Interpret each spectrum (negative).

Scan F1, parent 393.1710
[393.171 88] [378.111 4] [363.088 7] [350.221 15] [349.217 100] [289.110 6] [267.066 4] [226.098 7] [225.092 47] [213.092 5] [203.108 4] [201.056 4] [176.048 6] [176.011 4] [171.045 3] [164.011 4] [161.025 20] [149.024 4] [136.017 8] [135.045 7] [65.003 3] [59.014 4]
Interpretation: Best ion formula, uncertain: C24H25O5-. CE 27.5.

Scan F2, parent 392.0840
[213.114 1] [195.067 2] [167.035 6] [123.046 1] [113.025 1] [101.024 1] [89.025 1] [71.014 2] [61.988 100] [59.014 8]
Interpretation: Candidate ion formulas, none certain: C14H18NO12- 0.80; C17H19N3O4PS- 0.14. If C14H18NO12-: assigned ions: 167.035 C8H7O4-, 59.014 C2H3O2-. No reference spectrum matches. CE 27.5.

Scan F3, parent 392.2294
[365.105 5] [365.063 5] [349.111 4] [337.109 17] [321.078 4] [313.071 4] [305.700 3] [305.082 9] [152.957 3] [85.099 3] [83.059 3] [61.988 100] [59.014 77] [C2H3O2-]
Interpretation: Best ion formula, uncertain: C18H34NO8-. CE 27.5.

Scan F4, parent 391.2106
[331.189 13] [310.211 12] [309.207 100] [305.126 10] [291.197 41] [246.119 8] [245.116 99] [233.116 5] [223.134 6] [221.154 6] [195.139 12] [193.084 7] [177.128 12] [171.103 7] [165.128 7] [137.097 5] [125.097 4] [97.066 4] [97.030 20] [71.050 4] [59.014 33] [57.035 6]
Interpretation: Mass differences fit C2H4O2 to 331.189. Small ions: 171.103 C9H15O3-, 165.128 C11H17O-, 137.097 C9H13O-, 97.030 C5H5O2-, 59.014 C2H3O2-, 57.035 C3H5O-. Formula: undetermined. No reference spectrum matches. CE 27.5.

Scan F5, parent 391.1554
[391.154 100] [C24H23O5- precursor] [373.182 9] [354.100 13] [347.203 14] [308.103 6] [307.098 10] [C19H15O4-] [293.213 10] [279.067 10] [C17H11O4-] [267.066 26] [C16H11O4-] [265.087 19] [C17H13O3-] [251.071 23] [C16H11O3-] [204.043 7] [C11H8O4-•] [176.048 12] [C10H8O3-•] [164.012 6] [163.004 14] [136.017 19] [C7H4O3-•] [135.009 6] [123.082 20] [C8H11O-] [93.035 11] [C6H5O-] [83.050 15] [C5H7O-] [68.998 9] [C3HO2-] [59.014 9] [C2H3O2-]
Interpretation: Best ion formula, uncertain: C24H23O5-. CE 27.5.

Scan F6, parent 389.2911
[350.927 3] [263.074 3] [79.957 2] [59.014 100] [C2H3O2-]
Interpretation: Ion C21H41O6-, likely [M-H]- of C21H42O6; structure open. CE 27.5.

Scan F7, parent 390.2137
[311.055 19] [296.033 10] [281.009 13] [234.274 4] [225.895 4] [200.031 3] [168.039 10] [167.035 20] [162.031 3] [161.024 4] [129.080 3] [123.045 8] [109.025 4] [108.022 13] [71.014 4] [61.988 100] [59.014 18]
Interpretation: Candidate ion formulas, none certain: C18H32NO8- 0.72. If C18H32NO8-: fragment formulas: 167.035 C8H7O4-, 161.024 C9H5O3-, 123.045 C7H7O2-, 71.014 C3H3O2-, 59.014 C2H3O2-. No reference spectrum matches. CE 27.5.

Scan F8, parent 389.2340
[372.230 2] [329.174 2] [307.191 4] [289.181 2] [248.105 2] [245.191 2] [233.117 1] [223.077 2] [209.118 11] [C12H17O3-] [181.124 4] [C11H17O2-] [175.015 3] [169.048 2] [168.043 30] [C8H8O4-•] [165.129 2] [154.023 3] [153.019 100] [C7H5O4-] [151.112 2] [137.996 6] [110.001 9] [97.066 2] [71.014 2] [59.014 8] [C2H3O2-]
Interpretation: Best ion formula, uncertain: C23H33O5-. CE 27.5.

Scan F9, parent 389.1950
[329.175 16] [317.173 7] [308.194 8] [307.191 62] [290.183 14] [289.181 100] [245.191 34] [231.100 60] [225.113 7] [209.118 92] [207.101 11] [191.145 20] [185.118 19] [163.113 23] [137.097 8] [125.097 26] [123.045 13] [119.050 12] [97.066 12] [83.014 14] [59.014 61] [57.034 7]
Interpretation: Mass differences fit C2H4O2 to 329.175. Small ions: 163.113 C11H15O-, 137.097 C9H13O-, 125.097 C8H13O-, 123.045 C7H7O2-, 97.066 C6H9O-, 83.014 C4H3O2-, 59.014 C2H3O2-, 57.034 C3H5O-. Formula: undetermined. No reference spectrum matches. CE 27.5.

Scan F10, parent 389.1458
[389.141 4] [C17H25O10- precursor] [238.066 1] [237.062 17] [C8H13O8-] [237.039 1] [168.074 1] [167.071 26] [C9H11O3-] [161.046 5] [C6H9O5-] [152.048 17] [C8H8O3-•] [137.024 2] [122.037 2] [121.030 1] [113.025 5] [C5H5O3-] [101.025 4] [C4H5O3-] [99.009 1] [93.035 1] [89.024 3] [85.030 3] [75.009 16] [C2H3O3-] [73.029 2] [71.014 9] [C3H3O2-] [60.017 2] [59.014 100] [C2H3O2-]
Interpretation: [M+CH3COO]- of C15H22O8; a weak lead is COc1cc(CCO)ccc1OC1OC(CO)C(O)C(O)C1O or something close to it. CE 27.5.
Ranked candidates for C15H22O8 [M+CH3COO]-: COc1cc(CCO)ccc1OC1OC(CO)C(O)C(O)C1O, p=0.59; none of these, p=0.41

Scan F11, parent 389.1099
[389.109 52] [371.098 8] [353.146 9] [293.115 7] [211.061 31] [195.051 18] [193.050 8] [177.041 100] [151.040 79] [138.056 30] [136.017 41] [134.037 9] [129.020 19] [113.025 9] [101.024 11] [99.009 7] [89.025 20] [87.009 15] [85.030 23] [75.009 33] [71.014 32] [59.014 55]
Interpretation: Candidate ion formulas, none certain: C16H21O11- 0.85. Top candidate: [M-H]- of C16H22O11. If C16H21O11-: assigned ions: 371.098 C16H19O10-, 211.061 C10H11O5-, 195.051 C6H11O7-, 193.050 C10H9O4-, 177.041 C6H9O6-, 151.040 C8H7O3-, 129.020 C5H5O4-, 113.025 C5H5O3-, 101.024 C4H5O3-, 99.009 C4H3O3-, 89.025 C3H5O3-, 87.009 C3H3O3-, 85.030 C4H5O2-, 75.009 C2H3O3-, 71.014 C3H3O2-, 59.014 C2H3O2-. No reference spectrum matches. CE 27.5.

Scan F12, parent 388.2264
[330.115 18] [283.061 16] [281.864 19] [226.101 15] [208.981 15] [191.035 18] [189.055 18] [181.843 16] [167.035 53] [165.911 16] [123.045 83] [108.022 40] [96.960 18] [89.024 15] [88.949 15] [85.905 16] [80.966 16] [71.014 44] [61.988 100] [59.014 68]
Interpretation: Small ions: 123.045 C7H7O2-, 89.024 C3H5O3-, 71.014 C3H3O2-, 59.014 C2H3O2-. Possible markers: 89.024 (lactate). Candidate ion formulas, none certain: C19H35NO5P- 0.18. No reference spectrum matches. CE 27.5.

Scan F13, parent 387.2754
[167.035 28] [C8H7O4-] [148.026 10] [71.014 9] [C3H3O2-] [59.014 100] [C2H3O2-] [55.030 10] [52.947 9]
Interpretation: Best ion formula, uncertain: C21H39O6-. CE 27.5.

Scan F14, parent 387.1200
[374.107 12] [373.104 100] [C18H17N2O7-] [355.094 25] [C18H15N2O6-] [327.099 25] [C17H15N2O5-] [297.089 16] [C16H13N2O4-] [285.088 35] [C15H13N2O4-] [269.094 8] [C15H13N2O3-] [255.160 8] [227.083 9] [C13H11N2O2-] [192.031 7] [C9H6NO4-] [164.036 15] [C8H6NO3-] [161.046 15] [C6H9O5-] [119.035 10] [C4H7O4-] [113.025 19] [C5H5O3-] [101.025 63] [C4H5O3-] [89.025 18] [C3H5O3-] [85.030 17] [C4H5O2-] [73.030 14] [C3H5O2-] [71.014 43] [C3H3O2-] [68.998 28] [C3HO2-] [59.014 74] [C2H3O2-] [57.035 7] [C3H5O-]
Interpretation: Best ion formula, uncertain: C19H19N2O7-. CE 27.5.

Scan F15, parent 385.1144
[385.116 3] [C17H21O10- precursor] [272.950 2] [223.062 2] [191.020 2] [164.043 5] [163.040 100] [C9H7O3-] [152.160 2] [135.135 2] [120.054 4] [119.050 95] [C8H7O-] [86.920 2] [85.030 10] [C4H5O2-] [72.970 2] [71.014 3] [70.036 8] [61.988 2] [59.014 8] [C2H3O2-] [57.035 2]
Interpretation: [M+CH3COO]- of C15H18O8; a weak lead is O=C(O)C=Cc1ccccc1OC1OC(CO)C(O)C(O)C1O or something close to it. CE 27.5.
Ranked candidates for C15H18O8 [M+CH3COO]-: O=C(O)C=Cc1ccccc1OC1OC(CO)C(O)C(O)C1O, p=0.64; O=C(O)C=Cc1ccc(OC2OC(CO)C(O)C(O)C2O)cc1, p=0.19; none of these, p=0.17

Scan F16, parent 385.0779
[223.045 20] [209.030 15] [C6H9O8-] [205.036 4] [C7H9O7-] [193.051 4] [C10H9O4-] [191.020 24] [C6H7O7-] [163.040 11] [C9H7O3- coumarate] [147.030 9] [C5H7O5-] [134.038 5] [129.019 9] [C5H5O4-] [125.025 5] [C6H5O3-] [119.050 7] [C8H7O-] [111.009 4] [87.009 5] [C3H3O3-] [86.033 4] [85.030 100] [C4H5O2-] [84.022 5] [83.014 4] [73.030 3] [72.993 4] [C2HO3-] [71.014 6] [C3H3O2-] [59.014 14] [C2H3O2- acetate or sugar cross-ring ion] [57.035 11] [C3H5O-]
Interpretation: [M-H]- of C16H18O11, probably O-Feruloylgalactaric acid, COc1cc(C=CC(=O)OC(C(=O)O)C(O)C(O)C(O)C(=O)O)ccc1O. Class: Organooxygen compounds. CE 27.5.
Ranked candidates for C16H18O11 [M-H]-: O-Feruloylgalactaric acid, COc1cc(C=CC(=O)OC(C(=O)O)C(O)C(O)C(O)C(=O)O)ccc1O, p=0.80; none of these, p=0.20

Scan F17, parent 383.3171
[383.317 100] [C23H43O4- precursor] [366.310 2] [365.306 18] [C23H41O3-] [339.325 2] [322.320 10] [321.316 62] [C22H41O-] [319.303 1] [169.125 1] [89.025 1] [59.014 1]
Interpretation: Ion C23H43O4-, likely [M-H]- of C23H44O4; structure open. CE 27.5.
Ranked candidates for C23H44O4 [M-H]-: Tricosanedioic acid, O=C(O)CCCCCCCCCCCCCCCCCCCCCC(=O)O, p=0.10; none of these, p=0.90

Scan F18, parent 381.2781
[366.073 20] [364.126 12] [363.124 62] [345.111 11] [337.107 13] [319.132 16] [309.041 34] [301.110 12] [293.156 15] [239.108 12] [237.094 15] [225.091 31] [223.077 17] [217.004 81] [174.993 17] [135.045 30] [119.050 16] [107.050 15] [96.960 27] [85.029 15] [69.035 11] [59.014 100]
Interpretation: Small ions: 107.050 C7H7O-, 85.029 C4H5O2-, 69.035 C4H5O-, 59.014 C2H3O2-. Formula: undetermined. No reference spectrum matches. CE 27.5.

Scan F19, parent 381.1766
[69.309 2] [69.305 3] [60.017 1] [59.014 100] [C2H3O2-]
Interpretation: The ion is C16H29O10-. CE 27.5.

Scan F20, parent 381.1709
[381.170 73] [C23H25O5- precursor] [338.184 7] [337.181 45] [C22H25O3-] [321.149 3] [319.170 2] [307.170 3] [295.192 1] [293.153 1] [277.123 4] [239.107 2] [238.100 4] [237.092 3] [236.080 1] [235.076 12] [C16H11O2-] [224.080 8] [223.077 100] [C15H11O2-] [217.003 5] [199.134 3] [163.113 1] [116.929 1] [107.050 1] [59.014 6] [C2H3O2-]
Interpretation: Ion C23H25O5-, likely [M-H]- of C23H26O5; structure open. CE 27.5.
Ranked candidates for C23H26O5 [M-H]-: Aspercyclide C, CCCCCC1OC(=O)c2cc(ccc2C)Oc2c(O)cccc2C=CC1O, p=0.16; CCCCCC1OC(=O)c2c(C)cccc2Oc2c(O)cccc2C=CC1O, p=0.07; none of these, p=0.77

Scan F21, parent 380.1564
[380.156 100] [C15H26NO10- precursor] [362.145 2] [308.135 7] [C12H22NO8-] [161.046 2] [147.086 2] [146.082 58] [C6H12NO3-] [128.072 3] [C6H10NO2-] [119.035 3] [C4H7O4-] [116.035 1] [113.025 4] [C5H5O3-] [101.025 8] [C4H5O3-] [99.045 2] [C5H7O2-] [89.024 9] [C3H5O3-] [88.040 6] [C3H6NO2-] [85.030 3] [C4H5O2-] [83.014 2] [73.029 1] [71.050 7] [C4H7O-] [71.014 36] [C3H3O2-] [70.042 2] [59.014 21] [C2H3O2-] [58.006 1]
Interpretation: [M-H]- of C15H27NO10; probably CC(C)(COC1OC(CO)C(O)C(O)C1O)C(O)C(=O)NCCC(=O)O or a near isomer. CE 27.5.
Ranked candidates for C15H27NO10 [M-H]-: CC(C)(COC1OC(CO)C(O)C(O)C1O)C(O)C(=O)NCCC(=O)O, p=0.71; none of these, p=0.29

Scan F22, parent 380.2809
[310.193 2] [226.095 4] [225.092 2] [217.003 2] [59.014 100] [C2H3O2-]
Interpretation: Ion C22H38NO4-, likely [M-H]- of C22H39NO4; structure open. CE 27.5.

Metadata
Source given for the study: Amorpha fruticosa
Mass spectrometer: Q Exactive
Title: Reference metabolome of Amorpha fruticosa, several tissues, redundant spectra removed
